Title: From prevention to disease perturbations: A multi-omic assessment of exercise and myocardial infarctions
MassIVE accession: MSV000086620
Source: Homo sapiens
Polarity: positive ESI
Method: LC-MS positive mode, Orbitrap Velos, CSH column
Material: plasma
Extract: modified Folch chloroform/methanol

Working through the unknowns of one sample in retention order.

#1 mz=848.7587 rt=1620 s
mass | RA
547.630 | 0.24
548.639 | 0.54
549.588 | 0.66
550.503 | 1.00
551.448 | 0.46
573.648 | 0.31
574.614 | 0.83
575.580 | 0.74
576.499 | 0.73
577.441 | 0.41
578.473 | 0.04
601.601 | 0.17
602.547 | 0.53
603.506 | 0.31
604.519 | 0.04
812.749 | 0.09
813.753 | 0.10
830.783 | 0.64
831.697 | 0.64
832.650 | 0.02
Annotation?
Tentative composition C53H100NO6+. What was isolated is the M+2 isotope of that ion.

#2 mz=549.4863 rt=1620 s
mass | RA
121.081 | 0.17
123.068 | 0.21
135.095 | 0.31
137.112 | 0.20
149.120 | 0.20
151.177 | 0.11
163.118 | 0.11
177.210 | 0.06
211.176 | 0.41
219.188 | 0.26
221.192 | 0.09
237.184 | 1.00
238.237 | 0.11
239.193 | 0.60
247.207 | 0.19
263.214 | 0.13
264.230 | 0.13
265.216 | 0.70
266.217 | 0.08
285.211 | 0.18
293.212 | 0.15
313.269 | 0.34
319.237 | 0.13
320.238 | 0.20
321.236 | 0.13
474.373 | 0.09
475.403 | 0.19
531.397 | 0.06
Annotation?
Tentative composition C35H65O4+. Much of the strong signal is not assigned to this ion.

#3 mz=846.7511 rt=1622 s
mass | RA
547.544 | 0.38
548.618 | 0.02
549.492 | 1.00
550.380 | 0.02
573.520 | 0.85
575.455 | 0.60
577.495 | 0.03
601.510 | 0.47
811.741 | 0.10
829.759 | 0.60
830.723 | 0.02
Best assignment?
Composition C53H100NO6+; not identified further.

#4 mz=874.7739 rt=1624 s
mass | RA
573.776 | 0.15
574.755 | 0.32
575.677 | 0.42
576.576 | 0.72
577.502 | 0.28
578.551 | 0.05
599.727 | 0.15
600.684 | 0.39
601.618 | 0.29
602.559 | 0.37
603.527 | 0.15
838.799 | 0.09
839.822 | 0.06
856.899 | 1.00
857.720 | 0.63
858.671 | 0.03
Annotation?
Tentative composition C55H102NO6+. What was isolated is the M+2 isotope of that ion.

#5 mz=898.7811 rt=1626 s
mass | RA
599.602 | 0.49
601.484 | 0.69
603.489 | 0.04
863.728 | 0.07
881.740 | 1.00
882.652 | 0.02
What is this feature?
Tentative composition C57H104NO6+. This scan alone may not settle the call.

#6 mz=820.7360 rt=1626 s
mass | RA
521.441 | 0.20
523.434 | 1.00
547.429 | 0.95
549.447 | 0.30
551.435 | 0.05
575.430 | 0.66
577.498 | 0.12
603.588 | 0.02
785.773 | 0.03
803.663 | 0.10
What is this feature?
Composition C51H98NO6+; not identified further. This scan alone may not settle the call. Much of the strong signal is not assigned to this ion.

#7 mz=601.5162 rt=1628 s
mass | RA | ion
91.054 | 0.04 | C7H7+
93.070 | 0.11 | C7H9+
95.085 | 0.45 | C7H11+
97.101 | 0.14 | C7H13+
107.086 | 0.11 | C8H11+
109.101 | 0.30 | C8H13+
111.117 | 0.07 | C8H15+
119.086 | 0.04 | C9H11+
121.101 | 0.26 | C9H13+
123.117 | 0.18 | C9H15+
133.101 | 0.07 | C10H13+
135.117 | 0.24 | C10H15+
137.133 | 0.10 | C10H17+
147.117 | 0.06 | C11H15+
149.133 | 0.15 | C11H17+
151.148 | 0.06 | C11H19+
153.128 | 0.04 | C10H17O+
161.133 | 0.07 | C12H17+
163.148 | 0.09 | C12H19+
165.164 | 0.04 | C12H21+
175.148 | 0.06 | C13H19+
245.227 | 0.06 | C18H29+
247.242 | 0.09 | C18H31+
263.237 | 0.20 | C18H31O+
264.241 | 0.04 | 
265.253 | 0.16 | C18H33O+
545.492 | 0.04 | C36H65O3+ (C3H4O lost)
601.518 | 1.00 | precursor
What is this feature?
Likely formula C39H70O5 ([M+H-H2O]+, ion C39H69O4+). Estimated probability 0.84.

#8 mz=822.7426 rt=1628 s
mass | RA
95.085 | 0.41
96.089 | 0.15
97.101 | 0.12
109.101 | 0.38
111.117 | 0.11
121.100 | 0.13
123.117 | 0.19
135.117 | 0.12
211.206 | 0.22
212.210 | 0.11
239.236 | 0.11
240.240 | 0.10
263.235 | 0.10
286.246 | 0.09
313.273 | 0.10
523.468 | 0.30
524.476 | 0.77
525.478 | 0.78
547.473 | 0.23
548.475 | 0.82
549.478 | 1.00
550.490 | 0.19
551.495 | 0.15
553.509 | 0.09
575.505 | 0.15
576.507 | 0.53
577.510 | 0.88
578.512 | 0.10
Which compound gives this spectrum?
Composition C51H98NO6+; not identified further. What was isolated is the M+2 isotope of that ion.

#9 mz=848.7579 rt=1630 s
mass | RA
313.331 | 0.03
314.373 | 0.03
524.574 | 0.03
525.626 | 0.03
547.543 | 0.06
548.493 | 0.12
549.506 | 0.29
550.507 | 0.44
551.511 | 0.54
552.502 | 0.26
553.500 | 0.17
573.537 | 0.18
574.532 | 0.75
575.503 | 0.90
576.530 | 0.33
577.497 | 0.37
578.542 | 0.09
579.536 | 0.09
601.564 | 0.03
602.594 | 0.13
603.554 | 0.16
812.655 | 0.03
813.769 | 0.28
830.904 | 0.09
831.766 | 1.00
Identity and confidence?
Tentative composition C53H100NO6+. What was isolated is the M+2 isotope of that ion.

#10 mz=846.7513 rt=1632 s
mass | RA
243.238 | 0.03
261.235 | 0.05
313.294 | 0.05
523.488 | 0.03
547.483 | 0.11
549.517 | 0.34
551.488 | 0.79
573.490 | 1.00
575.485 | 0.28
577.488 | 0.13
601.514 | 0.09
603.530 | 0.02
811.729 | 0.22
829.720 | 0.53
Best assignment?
Composition C53H100NO6+; not identified further. This scan alone may not settle the call.

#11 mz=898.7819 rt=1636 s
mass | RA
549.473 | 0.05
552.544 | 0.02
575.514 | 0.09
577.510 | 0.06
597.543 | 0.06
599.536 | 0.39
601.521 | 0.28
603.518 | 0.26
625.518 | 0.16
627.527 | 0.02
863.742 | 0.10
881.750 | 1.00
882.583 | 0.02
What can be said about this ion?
Composition C57H104NO6+; not identified further.

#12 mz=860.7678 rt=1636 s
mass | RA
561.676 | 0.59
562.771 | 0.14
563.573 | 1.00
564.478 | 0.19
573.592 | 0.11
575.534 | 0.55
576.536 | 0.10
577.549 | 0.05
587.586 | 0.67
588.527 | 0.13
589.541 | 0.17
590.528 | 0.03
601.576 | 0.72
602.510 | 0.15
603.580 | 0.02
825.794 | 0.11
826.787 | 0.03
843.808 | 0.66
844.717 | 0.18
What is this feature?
Likely formula C54H98O6 ([M+NH4]+, ion C54H102NO6+).

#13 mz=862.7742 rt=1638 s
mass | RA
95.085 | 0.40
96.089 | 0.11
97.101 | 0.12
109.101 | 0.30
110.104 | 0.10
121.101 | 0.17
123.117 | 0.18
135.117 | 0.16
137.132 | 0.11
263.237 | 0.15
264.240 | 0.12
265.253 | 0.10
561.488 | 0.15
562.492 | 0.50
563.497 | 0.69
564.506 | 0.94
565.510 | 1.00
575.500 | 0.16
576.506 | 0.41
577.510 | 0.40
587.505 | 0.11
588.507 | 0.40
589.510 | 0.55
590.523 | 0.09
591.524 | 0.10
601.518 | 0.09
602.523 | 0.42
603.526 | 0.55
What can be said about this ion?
Composition C54H102NO6+; not identified further. What was isolated is the M+2 isotope of that ion.

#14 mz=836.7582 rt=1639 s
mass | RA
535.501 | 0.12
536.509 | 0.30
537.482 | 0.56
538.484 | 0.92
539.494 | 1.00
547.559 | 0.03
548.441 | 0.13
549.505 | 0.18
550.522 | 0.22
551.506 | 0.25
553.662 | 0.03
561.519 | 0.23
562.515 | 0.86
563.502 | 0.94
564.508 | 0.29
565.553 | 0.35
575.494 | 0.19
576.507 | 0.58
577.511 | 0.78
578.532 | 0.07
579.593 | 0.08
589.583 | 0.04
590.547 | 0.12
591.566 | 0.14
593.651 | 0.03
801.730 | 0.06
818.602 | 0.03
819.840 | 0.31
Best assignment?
Composition C52H100NO6+; not identified further. What was isolated is the M+2 isotope of that ion.

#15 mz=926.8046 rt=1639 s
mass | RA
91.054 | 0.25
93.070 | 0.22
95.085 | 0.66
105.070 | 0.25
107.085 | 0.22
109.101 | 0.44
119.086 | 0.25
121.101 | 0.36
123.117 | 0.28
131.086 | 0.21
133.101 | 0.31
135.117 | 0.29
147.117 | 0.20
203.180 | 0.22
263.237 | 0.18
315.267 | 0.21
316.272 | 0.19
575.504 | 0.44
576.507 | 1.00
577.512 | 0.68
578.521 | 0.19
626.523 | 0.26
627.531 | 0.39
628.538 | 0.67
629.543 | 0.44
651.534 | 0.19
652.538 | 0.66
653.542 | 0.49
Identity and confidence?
Composition C59H106NO6+; not identified further. Likely class: Glycerolipids. What was isolated is the M+2 isotope of that ion. Estimated probability 0.95.

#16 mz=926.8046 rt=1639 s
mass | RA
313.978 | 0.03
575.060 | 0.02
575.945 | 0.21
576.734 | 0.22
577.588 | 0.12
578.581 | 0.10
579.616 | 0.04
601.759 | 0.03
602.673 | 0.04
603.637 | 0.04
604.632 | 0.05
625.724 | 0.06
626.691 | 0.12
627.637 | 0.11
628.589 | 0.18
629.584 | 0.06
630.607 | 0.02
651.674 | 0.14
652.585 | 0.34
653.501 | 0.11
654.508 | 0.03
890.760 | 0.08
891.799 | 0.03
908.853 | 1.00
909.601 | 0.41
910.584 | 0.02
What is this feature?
Tentative composition C59H106NO6+. What was isolated is the M+2 isotope of that ion.

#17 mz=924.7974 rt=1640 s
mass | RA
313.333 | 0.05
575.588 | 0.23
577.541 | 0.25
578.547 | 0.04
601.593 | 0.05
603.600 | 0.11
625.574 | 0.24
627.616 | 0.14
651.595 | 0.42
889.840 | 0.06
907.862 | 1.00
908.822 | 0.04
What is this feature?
Tentative composition C59H106NO6+.

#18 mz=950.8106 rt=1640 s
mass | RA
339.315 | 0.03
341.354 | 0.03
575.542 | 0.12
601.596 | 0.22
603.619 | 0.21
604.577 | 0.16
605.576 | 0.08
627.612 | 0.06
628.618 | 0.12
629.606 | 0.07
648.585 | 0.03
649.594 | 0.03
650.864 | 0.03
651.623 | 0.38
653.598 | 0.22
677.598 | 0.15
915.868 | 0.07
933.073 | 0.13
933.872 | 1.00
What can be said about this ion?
Tentative composition C61H108NO6+. This scan alone may not settle the call.

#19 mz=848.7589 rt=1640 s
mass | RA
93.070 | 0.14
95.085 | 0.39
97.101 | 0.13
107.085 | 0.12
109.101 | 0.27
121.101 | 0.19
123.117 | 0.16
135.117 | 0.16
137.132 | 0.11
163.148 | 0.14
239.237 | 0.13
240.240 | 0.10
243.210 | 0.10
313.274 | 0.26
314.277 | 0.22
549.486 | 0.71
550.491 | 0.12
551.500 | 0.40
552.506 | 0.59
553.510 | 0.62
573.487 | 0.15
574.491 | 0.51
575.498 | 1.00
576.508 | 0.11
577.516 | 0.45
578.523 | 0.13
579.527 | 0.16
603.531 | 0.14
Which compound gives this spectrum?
Tentative composition C53H100NO6+. What was isolated is the M+2 isotope of that ion. Estimated probability 0.85.
